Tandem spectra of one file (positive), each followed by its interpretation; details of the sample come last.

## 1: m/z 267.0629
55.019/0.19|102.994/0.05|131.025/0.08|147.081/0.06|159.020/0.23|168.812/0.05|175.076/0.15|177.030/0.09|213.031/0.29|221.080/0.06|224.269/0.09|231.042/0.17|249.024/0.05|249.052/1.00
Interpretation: [M+H]+ of C9H15O7P; best candidate, uncertain: 3-[bis(2-carboxyethyl)phosphoryl]propanoic acid, O=C(O)CCP(=O)(CCC(=O)O)CCC(=O)O. Class: Carboxylic acids and derivatives. Estimated probability 0.54. Elutes at 130 s.
Annotated peaks: 55.019 = C3H3O+ | 159.020 = C6H8O3P+ | 213.031 = C9H10O4P+ (3 H2O lost) | 231.042 = C9H12O5P+ (2 H2O lost) | 249.052 = C9H14O6P+ (H2O lost)
Possible structures for C9H15O7P [M+H]+ (probability): 3-[bis(2-carboxyethyl)phosphoryl]propanoic acid, O=C(O)CCP(=O)(CCC(=O)O)CCC(=O)O: 0.54 | not listed: 0.46

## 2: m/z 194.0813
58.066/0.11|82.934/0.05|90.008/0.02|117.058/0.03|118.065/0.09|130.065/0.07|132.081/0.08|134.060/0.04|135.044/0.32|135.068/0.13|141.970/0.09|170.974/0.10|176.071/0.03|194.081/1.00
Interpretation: Likely formula C10H11NO3 ([M+H]+, ion C10H12NO3+). Estimated probability 0.76. Elutes at 134 s.
Annotated peaks: 58.066 = C3H8N+ | 118.065 = C8H8N+ (C2H4O3 lost) | 130.065 = C9H8N+ (CH2O2 + H2O lost) | 132.081 = C9H10N+ (CH2O3 lost) | 134.060 = C8H8NO+ (C2H4O2 lost) | 135.044 = C8H7O2+ (C2H5NO lost) | 135.068 = C8H9NO+• | 176.071 = C10H10NO2+ (H2O lost) | 194.081 = C10H12NO3+ precursor
Possible structures for C10H11NO3 [M+H]+ (probability): N-acetyldopamine quinone methide, CC(=O)NCC=C1C=CC(=O)C(O)=C1: 0.16 | 4-(acetamidomethyl)benzoic acid, CC(=O)NCc1ccc(C(=O)O)cc1: 0.04 | not listed: 0.80

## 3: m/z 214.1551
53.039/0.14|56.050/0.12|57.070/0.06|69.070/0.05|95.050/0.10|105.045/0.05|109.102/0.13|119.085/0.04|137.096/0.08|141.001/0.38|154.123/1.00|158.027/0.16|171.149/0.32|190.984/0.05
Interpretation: Likely formula C10H19N3O2 ([M+H]+, ion C10H20N3O2+). Estimated probability 0.85. Elutes at 141 s.
Annotated peaks: 53.039 = C4H5+ | 56.050 = C3H6N+ | 57.070 = C4H9+ | 69.070 = C5H9+ | 95.050 = C6H7O+ | 105.045 = C6H5N2+ | 109.102 = C8H13+ | 137.096 = C9H13O+ (CH7N3O lost) | 154.123 = C9H16NO+ (CH4N2O lost) | 171.149 = C9H19N2O+ (HNCO lost)

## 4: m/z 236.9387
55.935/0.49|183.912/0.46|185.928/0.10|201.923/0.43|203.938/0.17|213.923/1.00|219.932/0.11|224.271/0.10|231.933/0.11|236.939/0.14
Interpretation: Reads as inorganic or metal-containing ion. Estimated probability 0.80. Elutes at 141 s.

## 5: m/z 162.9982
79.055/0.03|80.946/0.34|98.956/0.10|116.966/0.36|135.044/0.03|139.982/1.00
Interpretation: Reads as inorganic or metal-containing ion. Estimated probability 0.80. Elutes at 142 s.

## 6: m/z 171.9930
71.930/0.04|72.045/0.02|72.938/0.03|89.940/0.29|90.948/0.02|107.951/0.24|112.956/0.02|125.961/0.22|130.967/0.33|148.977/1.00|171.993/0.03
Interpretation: Reads as inorganic or metal-containing ion. Estimated probability 0.80. Elutes at 157 s.

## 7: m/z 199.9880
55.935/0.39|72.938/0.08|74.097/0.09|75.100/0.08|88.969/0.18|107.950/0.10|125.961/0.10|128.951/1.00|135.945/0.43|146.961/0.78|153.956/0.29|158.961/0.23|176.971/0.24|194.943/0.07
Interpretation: Reads as inorganic or metal-containing ion. Estimated probability 0.80. Elutes at 163 s.

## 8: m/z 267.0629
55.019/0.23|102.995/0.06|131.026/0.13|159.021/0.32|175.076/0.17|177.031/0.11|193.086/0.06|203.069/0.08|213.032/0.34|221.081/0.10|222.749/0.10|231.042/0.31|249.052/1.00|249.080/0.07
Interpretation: [M+H]+ of C9H15O7P; best candidate, uncertain: 3-[bis(2-carboxyethyl)phosphoryl]propanoic acid, O=C(O)CCP(=O)(CCC(=O)O)CCC(=O)O. Class: Carboxylic acids and derivatives. Estimated probability 0.53. Elutes at 165 s.
Annotated peaks: 55.019 = C3H3O+ | 159.021 = C6H8O3P+ | 177.031 = C6H10O4P+ (C3H6O3 lost) | 213.032 = C9H10O4P+ (3 H2O lost) | 231.042 = C9H12O5P+ (2 H2O lost) | 249.052 = C9H14O6P+ (H2O lost)
Possible structures for C9H15O7P [M+H]+ (probability): 3-[bis(2-carboxyethyl)phosphoryl]propanoic acid, O=C(O)CCP(=O)(CCC(=O)O)CCC(=O)O: 0.53 | not listed: 0.47

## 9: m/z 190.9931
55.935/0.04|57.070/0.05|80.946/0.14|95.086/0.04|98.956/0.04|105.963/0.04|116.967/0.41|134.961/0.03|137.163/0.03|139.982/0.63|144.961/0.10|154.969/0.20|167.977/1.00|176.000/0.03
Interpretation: Reads as inorganic or metal-containing ion. Estimated probability 0.80. Elutes at 145 s.

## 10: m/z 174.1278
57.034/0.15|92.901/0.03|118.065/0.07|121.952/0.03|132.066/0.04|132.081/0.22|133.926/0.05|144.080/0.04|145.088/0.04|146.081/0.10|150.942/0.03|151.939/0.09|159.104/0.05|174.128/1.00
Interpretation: Tentative composition C12H16N+. This spectrum alone may not be enough to confirm it. Elutes at 160 s.

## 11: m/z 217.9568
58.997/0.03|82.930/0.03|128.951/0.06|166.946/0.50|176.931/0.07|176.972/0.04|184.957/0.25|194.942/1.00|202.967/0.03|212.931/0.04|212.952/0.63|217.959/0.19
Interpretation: Reads as inorganic or metal-containing ion. Estimated probability 0.80. Elutes at 164 s.

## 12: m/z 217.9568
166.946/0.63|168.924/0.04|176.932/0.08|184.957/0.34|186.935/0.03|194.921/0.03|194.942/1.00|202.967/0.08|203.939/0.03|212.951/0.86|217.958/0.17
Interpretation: Reads as inorganic or metal-containing ion. Estimated probability 0.80. Elutes at 123 s.

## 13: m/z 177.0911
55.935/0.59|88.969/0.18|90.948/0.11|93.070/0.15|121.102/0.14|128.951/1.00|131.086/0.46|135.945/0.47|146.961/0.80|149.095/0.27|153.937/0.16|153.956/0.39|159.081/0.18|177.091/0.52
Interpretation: Tentative composition C11H13O2+. Much of the strong signal is not assigned to this ion. Elutes at 143 s.

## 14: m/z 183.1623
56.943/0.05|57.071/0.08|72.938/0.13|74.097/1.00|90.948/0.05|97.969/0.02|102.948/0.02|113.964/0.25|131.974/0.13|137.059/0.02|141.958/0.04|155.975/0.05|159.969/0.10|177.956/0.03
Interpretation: Fragments with one fitting formula: 74.097 C4H12N+. Elutes at 142 s.

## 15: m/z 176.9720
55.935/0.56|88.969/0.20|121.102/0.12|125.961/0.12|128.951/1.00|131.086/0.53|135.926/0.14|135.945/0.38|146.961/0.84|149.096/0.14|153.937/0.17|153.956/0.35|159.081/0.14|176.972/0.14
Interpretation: Reads as inorganic or metal-containing ion. Estimated probability 0.80. Elutes at 162 s.

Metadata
Acquired on: Q Exactive
Run type: blank
Method: LC-MS/MS positive mode, Q Exactive
Title: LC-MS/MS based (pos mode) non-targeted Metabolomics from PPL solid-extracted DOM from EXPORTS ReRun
